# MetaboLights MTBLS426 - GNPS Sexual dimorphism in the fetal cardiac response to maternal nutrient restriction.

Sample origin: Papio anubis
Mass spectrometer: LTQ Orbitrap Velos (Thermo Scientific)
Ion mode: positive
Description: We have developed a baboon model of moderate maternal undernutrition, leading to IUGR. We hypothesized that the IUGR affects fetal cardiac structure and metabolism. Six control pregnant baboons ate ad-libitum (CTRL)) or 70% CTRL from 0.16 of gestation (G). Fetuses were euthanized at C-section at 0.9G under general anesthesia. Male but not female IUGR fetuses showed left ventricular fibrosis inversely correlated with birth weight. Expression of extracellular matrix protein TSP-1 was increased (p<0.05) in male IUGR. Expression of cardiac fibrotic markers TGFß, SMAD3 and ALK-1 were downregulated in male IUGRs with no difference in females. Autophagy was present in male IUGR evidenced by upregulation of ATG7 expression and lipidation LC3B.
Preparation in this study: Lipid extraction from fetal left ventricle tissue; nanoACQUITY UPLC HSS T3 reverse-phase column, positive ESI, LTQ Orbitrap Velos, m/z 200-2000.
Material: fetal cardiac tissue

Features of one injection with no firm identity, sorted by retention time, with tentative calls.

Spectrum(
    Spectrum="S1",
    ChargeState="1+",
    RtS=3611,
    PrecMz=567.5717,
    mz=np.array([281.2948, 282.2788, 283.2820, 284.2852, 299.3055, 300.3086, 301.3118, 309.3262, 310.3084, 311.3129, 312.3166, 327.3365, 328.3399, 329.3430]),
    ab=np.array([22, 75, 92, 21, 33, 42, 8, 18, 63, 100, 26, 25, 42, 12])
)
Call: The ion is C36H73N2O2+. The selected precursor is its M+2 isotope peak.

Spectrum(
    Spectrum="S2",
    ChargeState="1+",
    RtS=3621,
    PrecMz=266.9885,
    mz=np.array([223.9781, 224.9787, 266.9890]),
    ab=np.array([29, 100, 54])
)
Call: Likely inorganic or metal-containing ion. Confidence 0.80.

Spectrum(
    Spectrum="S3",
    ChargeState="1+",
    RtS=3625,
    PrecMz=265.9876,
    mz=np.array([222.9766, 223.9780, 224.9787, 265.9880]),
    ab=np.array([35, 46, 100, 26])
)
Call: Likely inorganic or metal-containing ion. Confidence 0.80.

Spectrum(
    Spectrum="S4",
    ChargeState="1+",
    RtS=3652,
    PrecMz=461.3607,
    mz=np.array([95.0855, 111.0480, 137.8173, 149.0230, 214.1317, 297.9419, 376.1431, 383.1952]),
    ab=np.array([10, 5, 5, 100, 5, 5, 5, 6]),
    label=["C7H11+", "", "", "C8H5O3+", "", "", "", ""]
)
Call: Tentative composition C29H49O4+. Class: Benzene and substituted derivatives. Confidence 0.68.
Structure candidates for C29H48O4 [M+H]+, most likely first: 0.20 1-O-decyl 2-O-undecyl benzene-1,2-dicarboxylate, CCCCCCCCCCCOC(=O)c1ccccc1C(=O)OCCCCCCCCCC; 0.06 1-O-decyl 2-O-(9-methyldecyl) benzene-1,2-dicarboxylate, CCCCCCCCCCOC(=O)c1ccccc1C(=O)OCCCCCCCCC(C)C; 0.04 1-O-hexadecyl 2-O-(3-methylbutyl) benzene-1,2-dicarboxylate, CCCCCCCCCCCCCCCCOC(=O)c1ccccc1C(=O)OCCC(C)C; 0.04 CCCCCCCCCCCCCCOC(=O)c1ccccc1C(=O)OC(C)CCC(C)C; 0.03 2-O-(8-methylnonyl) 1-O-undecyl benzene-1,2-dicarboxylate, CCCCCCCCCCCOC(=O)c1ccccc1C(=O)OCCCCCCCC(C)C; 0.63 none of these

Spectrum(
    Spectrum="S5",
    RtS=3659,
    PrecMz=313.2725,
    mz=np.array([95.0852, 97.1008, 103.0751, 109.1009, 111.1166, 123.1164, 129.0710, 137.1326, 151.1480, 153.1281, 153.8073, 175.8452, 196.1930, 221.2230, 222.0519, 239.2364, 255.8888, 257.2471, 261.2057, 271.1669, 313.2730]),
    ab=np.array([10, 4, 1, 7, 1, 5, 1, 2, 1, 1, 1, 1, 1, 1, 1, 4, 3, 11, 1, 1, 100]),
    label=["C7H11+", "C7H13+", "C5H11O2+", "C8H13+", "C8H15+", "C9H15+", "", "C10H17+", "C11H19+", "C10H17O+", "", "", "", "", "", "C16H31O+", "", "C16H33O2+", "", "", "C19H37O3+ precursor"]
)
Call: Likely the lipid MG 16:0 (C19H38O4, [M+H-H2O]+). Confidence 0.72.

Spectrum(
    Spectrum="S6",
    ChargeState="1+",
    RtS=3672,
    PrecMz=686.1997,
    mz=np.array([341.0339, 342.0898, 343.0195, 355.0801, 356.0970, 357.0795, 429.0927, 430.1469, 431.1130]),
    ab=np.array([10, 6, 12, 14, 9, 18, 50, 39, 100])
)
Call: Likely siloxane background ion. This scan alone may not settle the call. Confidence 0.93.

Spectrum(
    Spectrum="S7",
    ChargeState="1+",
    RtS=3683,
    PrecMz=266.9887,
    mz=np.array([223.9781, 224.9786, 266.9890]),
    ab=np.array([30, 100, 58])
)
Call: Likely inorganic or metal-containing ion. Confidence 0.80.

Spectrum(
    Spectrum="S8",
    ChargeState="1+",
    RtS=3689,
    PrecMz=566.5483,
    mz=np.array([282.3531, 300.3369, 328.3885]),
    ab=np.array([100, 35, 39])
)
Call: The ion is C36H72NO3+. This scan alone may not settle the call. Some main peaks are unassigned, so the spectrum may be mixed.

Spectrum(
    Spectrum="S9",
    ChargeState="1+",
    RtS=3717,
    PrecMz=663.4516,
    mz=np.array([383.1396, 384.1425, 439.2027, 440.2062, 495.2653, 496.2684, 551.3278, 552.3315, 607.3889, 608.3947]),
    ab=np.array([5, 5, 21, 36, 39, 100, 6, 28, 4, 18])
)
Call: Tentatively Tris(2,4-di-tert-butylphenyl)phosphate, CC(C)(C)c1ccc(OP(=O)(Oc2ccc(C(C)(C)C)cc2C(C)(C)C)Oc2ccc(C(C)(C)C)cc2C(C)(C)C)c(C(C)(C)C)c1 (C42H63O4P, [M+H]+). Some main peaks are unassigned, so the spectrum may be mixed.

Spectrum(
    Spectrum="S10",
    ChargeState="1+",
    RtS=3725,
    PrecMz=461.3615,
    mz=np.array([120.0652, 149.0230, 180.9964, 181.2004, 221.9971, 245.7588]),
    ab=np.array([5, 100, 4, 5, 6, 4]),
    label=["", "C8H5O3+", "", "", "", ""]
)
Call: Tentative composition C29H49O4+. Class: Benzene and substituted derivatives. Confidence 0.69.
Structure candidates for C29H48O4 [M+H]+, most likely first: 0.27 1-O-decyl 2-O-undecyl benzene-1,2-dicarboxylate, CCCCCCCCCCCOC(=O)c1ccccc1C(=O)OCCCCCCCCCC; 0.08 1-O-decyl 2-O-(9-methyldecyl) benzene-1,2-dicarboxylate, CCCCCCCCCCOC(=O)c1ccccc1C(=O)OCCCCCCCCC(C)C; 0.05 2-O-(8-methylnonyl) 1-O-undecyl benzene-1,2-dicarboxylate, CCCCCCCCCCCOC(=O)c1ccccc1C(=O)OCCCCCCCC(C)C; 0.60 none of these

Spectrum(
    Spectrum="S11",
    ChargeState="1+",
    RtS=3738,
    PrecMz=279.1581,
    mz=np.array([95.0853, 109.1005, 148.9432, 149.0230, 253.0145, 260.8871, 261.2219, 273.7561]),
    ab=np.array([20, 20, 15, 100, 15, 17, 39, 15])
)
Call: Small ions: 109.1005 C8H13+, 95.0853 C7H11+.

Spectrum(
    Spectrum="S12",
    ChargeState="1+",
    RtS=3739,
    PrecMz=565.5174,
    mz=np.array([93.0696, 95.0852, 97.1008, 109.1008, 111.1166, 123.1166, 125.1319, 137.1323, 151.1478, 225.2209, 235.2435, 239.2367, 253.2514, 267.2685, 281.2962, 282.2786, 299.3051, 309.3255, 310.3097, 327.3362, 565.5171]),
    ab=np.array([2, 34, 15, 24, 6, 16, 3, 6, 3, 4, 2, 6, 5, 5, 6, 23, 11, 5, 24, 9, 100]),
    label=["C7H9+", "C7H11+", "C7H13+", "C8H13+", "C8H15+", "C9H15+", "C9H17+", "C10H17+", "C11H19+", "C15H29O+", "", "C16H31O+", "C17H33O+", "C18H35O+", "", "", "", "", "", "", "C36H69O4+ precursor"]
)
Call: Tentative composition C36H69O4+.

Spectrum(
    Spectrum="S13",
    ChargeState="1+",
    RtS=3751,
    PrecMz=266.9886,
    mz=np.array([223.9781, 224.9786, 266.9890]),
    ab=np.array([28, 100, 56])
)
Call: Likely inorganic or metal-containing ion. Confidence 0.80.

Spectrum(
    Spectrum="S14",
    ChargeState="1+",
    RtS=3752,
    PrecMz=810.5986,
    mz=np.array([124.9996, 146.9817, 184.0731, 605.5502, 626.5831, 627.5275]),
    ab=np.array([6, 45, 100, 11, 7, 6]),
    label=["C2H6O4P+", "", "C5H15NO4P+", "C39H73O4+", "", ""]
)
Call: Likely the lipid PC 38:4 (C46H84NO8P, [M+H]+). This scan alone may not settle the call. Confidence 0.84.

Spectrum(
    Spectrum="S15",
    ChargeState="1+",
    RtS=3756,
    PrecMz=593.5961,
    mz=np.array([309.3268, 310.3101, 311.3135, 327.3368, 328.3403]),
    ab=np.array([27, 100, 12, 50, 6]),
    label=["C20H41N2+", "C20H40NO+", "", "C20H43N2O+", ""]
)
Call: Likely CCCCCCCCCCCCCCCCCC(=O)NCCNC(=O)CCCCCCCCCCCCCCCCC or a close isomer (C38H76N2O2, [M+H]+). Class: Fatty Acyls. Confidence 0.75.
Structure candidates for C38H76N2O2 [M+H]+, most likely first: 0.75 CCCCCCCCCCCCCCCCCC(=O)NCCNC(=O)CCCCCCCCCCCCCCCCC; 0.25 none of these

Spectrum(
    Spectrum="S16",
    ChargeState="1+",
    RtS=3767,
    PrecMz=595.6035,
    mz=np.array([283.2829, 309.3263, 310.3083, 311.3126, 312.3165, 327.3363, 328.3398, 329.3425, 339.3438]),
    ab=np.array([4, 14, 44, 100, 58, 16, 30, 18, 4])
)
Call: Tentative composition C38H77N2O2+. The selected precursor is its M+2 isotope peak.

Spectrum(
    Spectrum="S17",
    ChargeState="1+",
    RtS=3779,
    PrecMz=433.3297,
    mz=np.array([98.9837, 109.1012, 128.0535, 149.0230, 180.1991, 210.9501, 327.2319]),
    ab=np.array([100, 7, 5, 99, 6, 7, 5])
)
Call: Tentative composition C27H45O4+.

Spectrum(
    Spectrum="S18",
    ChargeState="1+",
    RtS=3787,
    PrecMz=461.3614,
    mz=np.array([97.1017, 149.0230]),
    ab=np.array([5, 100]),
    label=["C7H13+", "C8H5O3+"]
)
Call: Likely formula C29H48O4 ([M+H]+, ion C29H49O4+). Class: Benzene and substituted derivatives. Confidence 0.76.
Structure candidates for C29H48O4 [M+H]+, most likely first: 0.28 1-O-decyl 2-O-undecyl benzene-1,2-dicarboxylate, CCCCCCCCCCCOC(=O)c1ccccc1C(=O)OCCCCCCCCCC; 0.07 1-O-decyl 2-O-(9-methyldecyl) benzene-1,2-dicarboxylate, CCCCCCCCCCOC(=O)c1ccccc1C(=O)OCCCCCCCCC(C)C; 0.05 1-O-hexadecyl 2-O-(3-methylbutyl) benzene-1,2-dicarboxylate, CCCCCCCCCCCCCCCCOC(=O)c1ccccc1C(=O)OCCC(C)C; 0.05 CCCCCCCCCCCCCCOC(=O)c1ccccc1C(=O)OC(C)CCC(C)C; 0.04 2-O-(8-methylnonyl) 1-O-undecyl benzene-1,2-dicarboxylate, CCCCCCCCCCCOC(=O)c1ccccc1C(=O)OCCCCCCCC(C)C; 0.51 none of these

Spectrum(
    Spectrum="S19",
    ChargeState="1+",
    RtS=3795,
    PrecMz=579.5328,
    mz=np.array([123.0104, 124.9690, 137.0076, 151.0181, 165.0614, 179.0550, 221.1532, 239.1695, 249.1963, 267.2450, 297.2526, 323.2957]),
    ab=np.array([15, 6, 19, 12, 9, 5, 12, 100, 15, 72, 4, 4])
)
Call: The ion is C37H71O4+. This scan alone may not settle the call. Some main peaks are unassigned, so the spectrum may be mixed.

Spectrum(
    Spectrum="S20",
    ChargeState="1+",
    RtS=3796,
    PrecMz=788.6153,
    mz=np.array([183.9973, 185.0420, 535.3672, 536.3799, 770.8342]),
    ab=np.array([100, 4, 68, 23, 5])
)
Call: Tentative composition C44H87NO8P+.

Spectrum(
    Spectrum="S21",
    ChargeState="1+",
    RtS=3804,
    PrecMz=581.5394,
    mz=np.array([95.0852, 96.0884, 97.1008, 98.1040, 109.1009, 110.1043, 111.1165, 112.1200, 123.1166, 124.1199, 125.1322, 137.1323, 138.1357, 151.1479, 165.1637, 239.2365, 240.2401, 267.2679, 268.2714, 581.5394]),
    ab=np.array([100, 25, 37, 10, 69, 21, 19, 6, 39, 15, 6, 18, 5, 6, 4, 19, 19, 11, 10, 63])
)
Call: Small ions: 151.1479 C11H19+, 137.1323 C10H17+, 125.1322 C9H17+, 123.1166 C9H15+, 111.1165 C8H15+, 109.1009 C8H13+, 97.1008 C7H13+, 95.0852 C7H11+. Formula candidates: C39H69N2O+ 0.11.

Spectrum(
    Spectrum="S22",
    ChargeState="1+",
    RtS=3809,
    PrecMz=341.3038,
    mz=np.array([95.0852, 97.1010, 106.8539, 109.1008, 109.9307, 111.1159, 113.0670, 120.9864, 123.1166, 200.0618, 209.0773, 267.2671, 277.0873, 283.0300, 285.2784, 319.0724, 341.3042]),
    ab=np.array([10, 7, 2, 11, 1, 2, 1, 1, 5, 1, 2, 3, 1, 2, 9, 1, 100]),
    label=["C7H11+", "C7H13+", "", "C8H13+", "", "C8H15+", "", "", "C9H15+", "", "", "C18H35O+", "", "", "C18H37O2+", "", "C21H41O3+ precursor"]
)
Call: Likely the lipid MG 18:0 (C21H42O4, [M+H-H2O]+). Confidence 0.80.
